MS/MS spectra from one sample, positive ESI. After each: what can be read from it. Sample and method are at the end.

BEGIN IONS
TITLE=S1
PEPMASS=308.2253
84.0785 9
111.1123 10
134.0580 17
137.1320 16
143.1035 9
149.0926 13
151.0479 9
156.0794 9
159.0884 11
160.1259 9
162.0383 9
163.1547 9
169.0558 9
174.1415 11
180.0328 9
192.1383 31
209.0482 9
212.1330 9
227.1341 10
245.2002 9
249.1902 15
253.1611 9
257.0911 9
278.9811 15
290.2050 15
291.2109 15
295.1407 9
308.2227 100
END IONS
Best ion formula, uncertain: C18H30NO3+. A better scan would help confirm this. Retention 4.3 min.

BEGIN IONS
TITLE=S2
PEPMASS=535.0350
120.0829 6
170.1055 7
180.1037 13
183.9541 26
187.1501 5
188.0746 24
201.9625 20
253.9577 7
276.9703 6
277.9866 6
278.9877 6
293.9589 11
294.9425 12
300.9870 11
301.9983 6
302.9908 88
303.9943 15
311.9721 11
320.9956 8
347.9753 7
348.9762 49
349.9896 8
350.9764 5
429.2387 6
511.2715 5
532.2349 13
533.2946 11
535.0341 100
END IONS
Candidate ion formulas, none certain: C14H21N2O16P2+ 0.12. Retention 4.2 min.

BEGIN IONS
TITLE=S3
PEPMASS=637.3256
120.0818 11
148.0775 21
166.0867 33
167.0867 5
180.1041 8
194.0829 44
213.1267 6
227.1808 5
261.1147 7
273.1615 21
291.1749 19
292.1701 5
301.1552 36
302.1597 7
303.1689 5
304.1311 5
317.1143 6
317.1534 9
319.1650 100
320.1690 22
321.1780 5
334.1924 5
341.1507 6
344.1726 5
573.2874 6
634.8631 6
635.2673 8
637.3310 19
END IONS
Best ion formula, uncertain: C34H45N4O8+. Confidence 0.51. Retention 3.8 min.
Assigned peaks: 120.0818 C8H10N+; 166.0867 C9H12NO2+; 167.0867 C13H11+; 194.0829 C10H12NO3+; 213.1267 C15H17O+; 227.1808 C17H23+; 291.1749 C21H23O+; 292.1701 C20H22NO+; 317.1534 C22H21O2+; 319.1650 C17H23N2O4+; 334.1924 C21H24N3O+; 573.2874 C29H41N4O8+

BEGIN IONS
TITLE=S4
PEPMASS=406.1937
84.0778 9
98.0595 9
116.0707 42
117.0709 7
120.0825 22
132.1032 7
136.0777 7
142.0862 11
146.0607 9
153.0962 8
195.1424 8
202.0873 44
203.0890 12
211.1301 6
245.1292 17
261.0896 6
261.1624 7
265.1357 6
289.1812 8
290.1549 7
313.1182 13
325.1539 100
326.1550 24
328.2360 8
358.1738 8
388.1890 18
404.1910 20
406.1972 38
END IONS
Small ions: 132.1032 C6H14NO2+, 116.0707 C5H10NO2+. Retention 3.3 min.

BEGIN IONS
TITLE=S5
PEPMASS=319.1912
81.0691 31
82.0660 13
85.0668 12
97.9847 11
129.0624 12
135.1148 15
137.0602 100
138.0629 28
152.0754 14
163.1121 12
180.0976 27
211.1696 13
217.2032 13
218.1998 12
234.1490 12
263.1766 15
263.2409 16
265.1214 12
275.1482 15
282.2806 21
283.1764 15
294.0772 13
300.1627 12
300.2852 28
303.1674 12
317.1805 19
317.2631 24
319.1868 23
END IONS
Best ion formula, uncertain: C19H27O4+. A better scan would help confirm this. Retention 6.1 min.

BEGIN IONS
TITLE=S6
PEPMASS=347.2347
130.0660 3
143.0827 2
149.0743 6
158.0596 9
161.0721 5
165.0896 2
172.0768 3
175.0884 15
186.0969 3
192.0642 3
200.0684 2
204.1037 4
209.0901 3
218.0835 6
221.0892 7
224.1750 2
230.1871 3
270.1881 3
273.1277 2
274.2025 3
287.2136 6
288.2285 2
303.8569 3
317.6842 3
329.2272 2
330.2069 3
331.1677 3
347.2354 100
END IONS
Losses from the precursor: NH3 to 330.2069, C2H4O2 to 287.2136. Retention 5.8 min.

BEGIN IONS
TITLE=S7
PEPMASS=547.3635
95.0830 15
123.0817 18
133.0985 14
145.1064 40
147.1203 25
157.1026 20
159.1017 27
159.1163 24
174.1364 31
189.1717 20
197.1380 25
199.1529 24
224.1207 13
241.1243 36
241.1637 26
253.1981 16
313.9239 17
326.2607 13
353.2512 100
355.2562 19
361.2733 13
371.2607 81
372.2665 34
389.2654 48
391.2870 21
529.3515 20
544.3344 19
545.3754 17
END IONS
Best ion formula, uncertain: C32H51O7+. Confidence 0.71. Retention 7.0 min.
Assigned peaks: 123.0817 C8H11O+; 157.1026 C12H13+; 159.1017 C8H15O3+; 159.1163 C12H15+; 241.1243 C16H17O2+; 361.2733 C23H37O3+; 371.2607 C24H35O3+; 389.2654 C24H37O4+; 391.2870 C24H39O4+; 529.3515 C32H49O6+

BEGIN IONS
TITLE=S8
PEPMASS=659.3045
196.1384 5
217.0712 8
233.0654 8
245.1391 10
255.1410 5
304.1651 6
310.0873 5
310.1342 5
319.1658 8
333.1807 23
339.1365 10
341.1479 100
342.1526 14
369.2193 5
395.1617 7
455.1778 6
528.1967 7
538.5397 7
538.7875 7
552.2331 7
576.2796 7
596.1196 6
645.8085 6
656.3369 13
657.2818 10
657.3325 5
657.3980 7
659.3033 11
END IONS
C34H44N4NaO8+; most likely C17H22N2O4 as [2M+Na]+. No structure assigned. This ion alone may not settle the call. Confidence 0.89. Retention 3.7 min.

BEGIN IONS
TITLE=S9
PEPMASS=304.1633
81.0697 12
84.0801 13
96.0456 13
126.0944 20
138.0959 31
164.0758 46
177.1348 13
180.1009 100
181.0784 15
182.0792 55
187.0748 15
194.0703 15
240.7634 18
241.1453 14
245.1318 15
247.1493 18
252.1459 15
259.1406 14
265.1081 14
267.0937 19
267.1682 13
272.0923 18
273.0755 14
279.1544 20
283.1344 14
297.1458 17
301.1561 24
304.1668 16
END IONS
Losses from the precursor: CH3NO to 259.1406. Small ions: 84.0801 C5H10N+. Retention 4.5 min.

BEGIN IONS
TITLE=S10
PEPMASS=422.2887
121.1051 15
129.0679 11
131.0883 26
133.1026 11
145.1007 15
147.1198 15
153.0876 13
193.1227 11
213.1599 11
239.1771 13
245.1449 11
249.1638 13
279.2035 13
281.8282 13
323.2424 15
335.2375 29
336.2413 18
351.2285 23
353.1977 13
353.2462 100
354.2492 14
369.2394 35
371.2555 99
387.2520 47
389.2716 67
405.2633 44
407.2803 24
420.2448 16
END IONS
Best ion formula, uncertain: C24H40NO5+. Retention 4.8 min.

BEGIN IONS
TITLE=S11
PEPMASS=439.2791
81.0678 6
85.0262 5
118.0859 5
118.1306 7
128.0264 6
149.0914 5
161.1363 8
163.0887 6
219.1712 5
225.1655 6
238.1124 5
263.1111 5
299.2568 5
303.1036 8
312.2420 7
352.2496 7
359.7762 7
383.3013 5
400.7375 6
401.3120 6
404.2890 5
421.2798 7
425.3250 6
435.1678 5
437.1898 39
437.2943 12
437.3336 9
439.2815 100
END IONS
The ion is C21H40N2NaO6+. This ion alone may not settle the call. Retention 7.3 min.

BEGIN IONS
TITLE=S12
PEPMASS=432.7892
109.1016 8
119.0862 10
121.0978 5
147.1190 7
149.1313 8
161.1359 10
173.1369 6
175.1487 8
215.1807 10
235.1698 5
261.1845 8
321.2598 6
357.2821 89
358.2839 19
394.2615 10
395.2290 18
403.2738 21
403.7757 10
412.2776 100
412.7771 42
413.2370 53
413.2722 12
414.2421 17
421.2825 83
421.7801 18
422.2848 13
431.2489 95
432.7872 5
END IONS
Small ions: 119.0862 C9H11+, 109.1016 C8H13+. Retention 6.9 min.

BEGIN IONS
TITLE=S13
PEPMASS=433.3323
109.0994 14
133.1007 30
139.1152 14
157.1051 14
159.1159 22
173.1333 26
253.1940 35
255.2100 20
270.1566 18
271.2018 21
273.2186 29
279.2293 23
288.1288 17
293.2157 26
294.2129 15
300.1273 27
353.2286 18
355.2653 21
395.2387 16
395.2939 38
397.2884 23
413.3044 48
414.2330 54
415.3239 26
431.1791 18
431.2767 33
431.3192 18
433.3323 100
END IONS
Best ion formula, uncertain: C27H45O4+. Retention 4.7 min.

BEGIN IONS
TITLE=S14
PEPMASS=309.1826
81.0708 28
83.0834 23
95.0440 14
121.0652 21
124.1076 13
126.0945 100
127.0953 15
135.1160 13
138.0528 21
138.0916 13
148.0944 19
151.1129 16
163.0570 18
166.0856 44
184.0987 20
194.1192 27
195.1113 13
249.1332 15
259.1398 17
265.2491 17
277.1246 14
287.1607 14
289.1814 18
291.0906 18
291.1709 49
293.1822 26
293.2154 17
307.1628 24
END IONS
Losses from the precursor: H2O to 291.1709. Small ions: 81.0708 C6H9+. Retention 3.4 min.

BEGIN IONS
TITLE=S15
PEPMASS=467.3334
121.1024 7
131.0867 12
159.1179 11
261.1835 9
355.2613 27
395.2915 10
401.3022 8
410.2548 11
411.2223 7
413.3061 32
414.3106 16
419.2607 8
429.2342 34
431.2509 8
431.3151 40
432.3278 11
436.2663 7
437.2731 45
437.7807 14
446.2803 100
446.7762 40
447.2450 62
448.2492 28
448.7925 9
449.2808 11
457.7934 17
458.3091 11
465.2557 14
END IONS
Losses from the precursor: 2 H2O to 431.3151. Small ions: 121.1024 C9H13+. Retention 5.3 min.

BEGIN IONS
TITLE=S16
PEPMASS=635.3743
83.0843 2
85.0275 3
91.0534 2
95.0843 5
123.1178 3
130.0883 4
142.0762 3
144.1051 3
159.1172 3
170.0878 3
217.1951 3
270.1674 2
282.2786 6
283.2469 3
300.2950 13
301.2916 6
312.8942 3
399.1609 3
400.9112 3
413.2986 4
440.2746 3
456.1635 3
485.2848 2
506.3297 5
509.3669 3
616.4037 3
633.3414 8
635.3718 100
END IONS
Losses from the precursor: C5H7NO3 to 506.3297. Small ions: 159.1172 C12H15+, 123.1178 C9H15+, 83.0843 C6H11+. Retention 7.1 min.

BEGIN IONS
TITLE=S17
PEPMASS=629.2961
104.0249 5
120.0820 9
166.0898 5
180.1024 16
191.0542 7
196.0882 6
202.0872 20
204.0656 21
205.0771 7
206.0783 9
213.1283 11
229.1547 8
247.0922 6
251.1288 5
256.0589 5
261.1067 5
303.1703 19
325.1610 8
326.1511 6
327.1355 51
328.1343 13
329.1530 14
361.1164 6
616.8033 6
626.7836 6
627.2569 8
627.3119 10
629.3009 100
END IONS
C33H42N4NaO7+; most likely C33H42N4O7 as [M+Na]+. No structure assigned. Likely class: Tetrapyrroles and derivatives. This ion alone may not settle the call. Confidence 0.81. Retention 4.5 min.
Assigned peaks: 120.0820 C8H10N+; 180.1024 C10H14NO2+; 202.0872 C12H12NO2+; 204.0656 C11H10NO3+; 213.1283 C15H17O+; 629.3009 C33H42N4NaO7+ (precursor)

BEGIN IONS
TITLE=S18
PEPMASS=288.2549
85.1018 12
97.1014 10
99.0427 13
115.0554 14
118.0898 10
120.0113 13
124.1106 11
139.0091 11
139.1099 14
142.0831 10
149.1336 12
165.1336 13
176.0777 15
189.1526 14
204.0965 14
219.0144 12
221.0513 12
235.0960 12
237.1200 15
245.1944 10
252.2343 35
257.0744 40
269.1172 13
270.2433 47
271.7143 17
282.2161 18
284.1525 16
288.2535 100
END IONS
Losses from the precursor: H2O to 270.2433, 2 H2O to 252.2343. Small ions: 97.1014 C7H13+, 85.1018 C6H13+. Retention 4.6 min.

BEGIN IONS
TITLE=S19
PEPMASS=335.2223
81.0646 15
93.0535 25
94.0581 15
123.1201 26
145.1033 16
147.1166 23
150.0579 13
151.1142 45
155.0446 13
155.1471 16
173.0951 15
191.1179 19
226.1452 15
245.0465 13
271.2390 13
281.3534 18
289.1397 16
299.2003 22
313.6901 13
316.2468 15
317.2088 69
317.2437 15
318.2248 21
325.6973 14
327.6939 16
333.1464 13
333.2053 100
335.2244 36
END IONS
The ion is C20H31O4+. Much of the strong signal is not assigned to this ion. Retention 7.2 min.

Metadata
Sample origin: Mus musculus
MS platform: maXis
Genotype: Rag1 knockout
Method: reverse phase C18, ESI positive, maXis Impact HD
Health: NASH, obese, no b or t cells
Extract: ethanol-water (9:1)
Treatment: high-fat diet
Time: 11 months
Strain: C57Bl/6
Material: feces
Antibiotics: none
Title: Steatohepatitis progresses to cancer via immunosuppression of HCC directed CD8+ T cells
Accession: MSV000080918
